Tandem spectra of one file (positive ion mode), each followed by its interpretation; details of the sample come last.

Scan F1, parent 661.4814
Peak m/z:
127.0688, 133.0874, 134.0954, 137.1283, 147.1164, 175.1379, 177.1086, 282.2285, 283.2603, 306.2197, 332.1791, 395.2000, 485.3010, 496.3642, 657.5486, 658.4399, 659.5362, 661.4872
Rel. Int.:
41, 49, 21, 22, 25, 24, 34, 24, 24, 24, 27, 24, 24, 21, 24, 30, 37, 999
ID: Ion formula probably C34H70NaO10+. This ion alone may not settle the call. Elutes at 465 s.

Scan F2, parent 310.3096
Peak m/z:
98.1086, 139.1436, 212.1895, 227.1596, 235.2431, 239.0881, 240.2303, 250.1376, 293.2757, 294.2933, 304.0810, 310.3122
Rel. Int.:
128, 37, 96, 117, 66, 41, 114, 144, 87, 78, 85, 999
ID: Ion formula probably C20H40NO+. Elutes at 465 s.

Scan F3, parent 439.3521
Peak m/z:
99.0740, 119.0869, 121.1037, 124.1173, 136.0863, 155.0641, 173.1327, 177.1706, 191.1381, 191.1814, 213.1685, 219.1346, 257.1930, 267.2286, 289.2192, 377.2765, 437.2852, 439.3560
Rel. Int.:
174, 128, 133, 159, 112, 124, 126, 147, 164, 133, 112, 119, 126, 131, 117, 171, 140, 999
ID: Fragments with one fitting formula: 173.1327 C13H17+. Elutes at 486 s.

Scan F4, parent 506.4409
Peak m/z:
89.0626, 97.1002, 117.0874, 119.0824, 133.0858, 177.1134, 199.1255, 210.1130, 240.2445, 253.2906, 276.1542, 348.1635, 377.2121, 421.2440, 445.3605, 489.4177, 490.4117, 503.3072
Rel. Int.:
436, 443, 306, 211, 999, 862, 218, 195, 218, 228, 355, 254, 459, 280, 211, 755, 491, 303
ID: Ion formula probably C28H60NO6+. Elutes at 476 s.

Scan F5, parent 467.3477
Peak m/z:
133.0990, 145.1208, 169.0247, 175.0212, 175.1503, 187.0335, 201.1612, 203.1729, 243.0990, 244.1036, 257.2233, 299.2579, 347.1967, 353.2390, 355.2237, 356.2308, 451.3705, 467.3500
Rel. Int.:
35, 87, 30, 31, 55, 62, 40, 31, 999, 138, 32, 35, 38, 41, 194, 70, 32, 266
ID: Ion formula probably C31H47O3+. A better scan would help confirm this. Some main peaks are unassigned, so the spectrum may be mixed. Elutes at 473 s.

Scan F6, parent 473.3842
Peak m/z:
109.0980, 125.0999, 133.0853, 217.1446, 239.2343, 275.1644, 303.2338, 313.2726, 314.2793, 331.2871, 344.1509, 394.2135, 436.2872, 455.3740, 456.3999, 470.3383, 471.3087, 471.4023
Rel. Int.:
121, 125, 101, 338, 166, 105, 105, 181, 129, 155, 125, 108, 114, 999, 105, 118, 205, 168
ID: The ion is C27H53O6+. A better scan would help confirm this. Elutes at 464 s.

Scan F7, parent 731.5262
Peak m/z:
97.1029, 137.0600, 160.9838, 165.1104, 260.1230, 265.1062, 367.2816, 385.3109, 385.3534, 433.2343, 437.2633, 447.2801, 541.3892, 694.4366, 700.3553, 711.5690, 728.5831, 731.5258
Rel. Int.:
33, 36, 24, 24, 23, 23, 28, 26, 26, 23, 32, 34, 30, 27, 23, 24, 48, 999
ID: Ion formula probably C38H76NaO11+. This ion alone may not settle the call. Elutes at 469 s.

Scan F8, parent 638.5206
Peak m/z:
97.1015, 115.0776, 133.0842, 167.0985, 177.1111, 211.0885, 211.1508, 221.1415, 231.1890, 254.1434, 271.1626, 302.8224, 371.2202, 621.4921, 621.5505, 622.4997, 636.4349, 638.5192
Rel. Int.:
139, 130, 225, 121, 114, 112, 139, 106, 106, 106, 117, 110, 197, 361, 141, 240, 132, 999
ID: Neutral losses: NH3 to 621.4921. Fragments with one fitting formula: 97.1015 C7H13+. Elutes at 472 s.

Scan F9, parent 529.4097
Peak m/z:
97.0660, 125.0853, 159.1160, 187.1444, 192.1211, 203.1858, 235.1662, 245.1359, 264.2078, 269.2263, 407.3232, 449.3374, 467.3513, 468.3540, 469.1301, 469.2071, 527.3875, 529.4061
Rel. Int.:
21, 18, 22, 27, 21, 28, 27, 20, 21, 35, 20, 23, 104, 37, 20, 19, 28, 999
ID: Ion formula probably C28H58NaO7+. This ion alone may not settle the call. Elutes at 468 s.

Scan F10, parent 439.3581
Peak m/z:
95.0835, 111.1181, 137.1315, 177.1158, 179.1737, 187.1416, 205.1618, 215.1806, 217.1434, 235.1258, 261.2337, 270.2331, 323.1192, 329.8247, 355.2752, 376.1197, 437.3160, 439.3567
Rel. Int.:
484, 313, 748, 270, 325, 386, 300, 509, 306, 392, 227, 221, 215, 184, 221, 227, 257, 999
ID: Ion formula probably C30H47O2+. Some main peaks are unassigned, so the spectrum may be mixed. Elutes at 468 s.

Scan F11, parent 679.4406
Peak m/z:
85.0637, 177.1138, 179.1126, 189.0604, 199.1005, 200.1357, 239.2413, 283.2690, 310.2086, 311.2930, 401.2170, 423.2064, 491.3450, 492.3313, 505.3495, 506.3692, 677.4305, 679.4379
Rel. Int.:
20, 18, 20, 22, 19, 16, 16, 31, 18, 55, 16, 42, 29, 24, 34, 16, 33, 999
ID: The ion is C36H64NaO10+. A better scan would help confirm this. Elutes at 477 s.

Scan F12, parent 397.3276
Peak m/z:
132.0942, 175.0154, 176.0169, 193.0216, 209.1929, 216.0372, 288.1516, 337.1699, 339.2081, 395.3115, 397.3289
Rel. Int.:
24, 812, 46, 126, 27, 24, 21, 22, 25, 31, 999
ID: The ion is C22H46NaO4+. This ion alone may not settle the call. Elutes at 473 s.

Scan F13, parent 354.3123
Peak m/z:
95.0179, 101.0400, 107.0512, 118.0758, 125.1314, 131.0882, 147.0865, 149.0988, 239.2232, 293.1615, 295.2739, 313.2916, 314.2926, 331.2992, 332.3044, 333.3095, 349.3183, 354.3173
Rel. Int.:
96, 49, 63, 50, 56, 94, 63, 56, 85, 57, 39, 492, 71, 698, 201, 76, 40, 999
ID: Fragments with one fitting formula: 125.1314 C9H17+. Elutes at 470 s.

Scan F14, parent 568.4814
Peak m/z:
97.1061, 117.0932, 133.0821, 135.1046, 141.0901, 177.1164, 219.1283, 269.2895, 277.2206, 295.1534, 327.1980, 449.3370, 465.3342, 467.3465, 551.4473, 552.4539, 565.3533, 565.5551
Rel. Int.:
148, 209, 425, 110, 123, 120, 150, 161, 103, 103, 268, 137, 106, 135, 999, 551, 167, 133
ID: The ion is C30H66NO8+. A better scan would help confirm this. Elutes at 468 s.

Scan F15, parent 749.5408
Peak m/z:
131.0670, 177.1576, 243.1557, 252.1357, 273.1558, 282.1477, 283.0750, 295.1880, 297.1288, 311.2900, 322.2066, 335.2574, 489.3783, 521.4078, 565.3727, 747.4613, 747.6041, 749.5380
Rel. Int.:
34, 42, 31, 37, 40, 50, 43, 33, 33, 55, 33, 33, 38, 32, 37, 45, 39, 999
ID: Ion formula probably C38H78NaO12+. This ion alone may not settle the call. Elutes at 464 s.

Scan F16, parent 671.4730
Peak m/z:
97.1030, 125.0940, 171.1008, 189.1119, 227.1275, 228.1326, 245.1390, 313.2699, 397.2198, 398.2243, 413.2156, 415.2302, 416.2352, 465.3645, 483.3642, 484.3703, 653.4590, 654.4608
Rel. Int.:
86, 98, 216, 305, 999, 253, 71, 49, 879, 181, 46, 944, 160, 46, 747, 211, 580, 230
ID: Ion formula probably C37H67O10+. Elutes at 483 s.
Peak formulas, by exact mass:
- m/z 171.1008 C9H15O3+
- m/z 189.1119 C9H17O4+
- m/z 227.1275 C12H19O4+
- m/z 245.1390 C12H21O5+
- m/z 397.2198 C21H33O7+
- m/z 413.2156 C21H33O8+
- m/z 415.2302 C21H35O8+
- m/z 483.3642 C28H51O6+
- m/z 653.4590 C37H65O9+

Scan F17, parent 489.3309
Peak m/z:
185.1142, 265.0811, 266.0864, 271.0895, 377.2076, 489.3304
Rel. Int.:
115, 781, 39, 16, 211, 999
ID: Ion formula probably C24H51NaO6P+. (p = 0.67). Elutes at 473 s.
Peak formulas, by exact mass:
- m/z 185.1142 C8H18NaO3+
- m/z 265.0811 C8H19NaO6P+
- m/z 377.2076 C16H35NaO6P+
- m/z 489.3304 C24H51NaO6P+ (precursor)

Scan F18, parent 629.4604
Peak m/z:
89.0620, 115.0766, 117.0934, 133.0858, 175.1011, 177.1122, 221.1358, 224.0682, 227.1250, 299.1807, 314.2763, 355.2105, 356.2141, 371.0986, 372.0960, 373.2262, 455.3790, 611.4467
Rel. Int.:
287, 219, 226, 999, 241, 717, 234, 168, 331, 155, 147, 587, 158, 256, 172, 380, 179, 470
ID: Ion formula probably C35H65O9+. A better scan would help confirm this. Elutes at 482 s.

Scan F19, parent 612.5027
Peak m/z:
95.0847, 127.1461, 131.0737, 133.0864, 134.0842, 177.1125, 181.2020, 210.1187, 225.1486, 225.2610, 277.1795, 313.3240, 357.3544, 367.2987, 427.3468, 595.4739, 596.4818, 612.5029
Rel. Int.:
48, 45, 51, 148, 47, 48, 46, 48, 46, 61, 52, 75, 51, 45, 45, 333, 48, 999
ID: Ion formula probably C32H70NO9+. A better scan would help confirm this. Elutes at 467 s.

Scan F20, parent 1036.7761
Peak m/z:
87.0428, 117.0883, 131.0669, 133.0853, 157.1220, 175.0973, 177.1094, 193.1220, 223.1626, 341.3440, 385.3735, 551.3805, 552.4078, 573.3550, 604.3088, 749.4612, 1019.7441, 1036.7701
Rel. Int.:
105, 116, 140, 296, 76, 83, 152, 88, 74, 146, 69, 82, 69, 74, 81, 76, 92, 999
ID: Neutral losses: NH3 to 1019.7441. Fragments with one fitting formula: 87.0428 C4H7O2+. Elutes at 487 s.

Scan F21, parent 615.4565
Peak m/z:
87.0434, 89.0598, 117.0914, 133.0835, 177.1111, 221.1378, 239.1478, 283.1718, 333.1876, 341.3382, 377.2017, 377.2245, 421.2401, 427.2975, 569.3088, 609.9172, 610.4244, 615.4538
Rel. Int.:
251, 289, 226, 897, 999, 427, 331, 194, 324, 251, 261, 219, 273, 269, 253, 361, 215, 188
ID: Fragments with one fitting formula: 89.0598 C4H9O2+, 87.0434 C4H7O2+. Elutes at 484 s.

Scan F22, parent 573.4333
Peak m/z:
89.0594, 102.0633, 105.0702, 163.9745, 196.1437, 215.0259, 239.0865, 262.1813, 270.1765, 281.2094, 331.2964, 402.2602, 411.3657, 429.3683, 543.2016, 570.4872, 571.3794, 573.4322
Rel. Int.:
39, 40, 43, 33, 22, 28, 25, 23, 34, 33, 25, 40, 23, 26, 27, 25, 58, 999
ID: The ion is C30H62NaO8+. This ion alone may not settle the call. Elutes at 468 s.

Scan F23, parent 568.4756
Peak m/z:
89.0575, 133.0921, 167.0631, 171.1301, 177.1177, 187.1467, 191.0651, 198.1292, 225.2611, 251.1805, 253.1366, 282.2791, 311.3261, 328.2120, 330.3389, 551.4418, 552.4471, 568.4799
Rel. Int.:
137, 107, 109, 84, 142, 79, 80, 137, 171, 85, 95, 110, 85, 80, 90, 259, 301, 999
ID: The ion is C30H66NO8+. A better scan would help confirm this. Elutes at 469 s.

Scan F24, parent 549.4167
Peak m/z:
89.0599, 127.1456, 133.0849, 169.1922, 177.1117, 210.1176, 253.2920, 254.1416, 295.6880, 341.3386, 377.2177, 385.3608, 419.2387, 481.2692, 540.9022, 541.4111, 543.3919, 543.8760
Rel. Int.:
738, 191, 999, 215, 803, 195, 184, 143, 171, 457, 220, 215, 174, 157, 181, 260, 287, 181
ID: Ion formula probably C33H57O6+. A better scan would help confirm this. Some main peaks are unassigned, so the spectrum may be mixed. Elutes at 486 s.

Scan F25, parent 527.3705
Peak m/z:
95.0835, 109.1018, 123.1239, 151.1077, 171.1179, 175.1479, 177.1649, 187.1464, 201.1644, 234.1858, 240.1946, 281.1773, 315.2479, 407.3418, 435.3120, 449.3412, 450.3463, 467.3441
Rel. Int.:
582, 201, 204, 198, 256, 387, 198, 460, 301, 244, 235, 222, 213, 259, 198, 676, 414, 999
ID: Ion formula probably C33H51O5+. A better scan would help confirm this. Some main peaks are unassigned, so the spectrum may be mixed. Elutes at 467 s.

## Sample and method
Source: Homo sapiens
MS platform: maXis
Preparation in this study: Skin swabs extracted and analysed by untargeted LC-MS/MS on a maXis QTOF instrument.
Run details: clinical group: psoriasis; material: skin swab
Dataset: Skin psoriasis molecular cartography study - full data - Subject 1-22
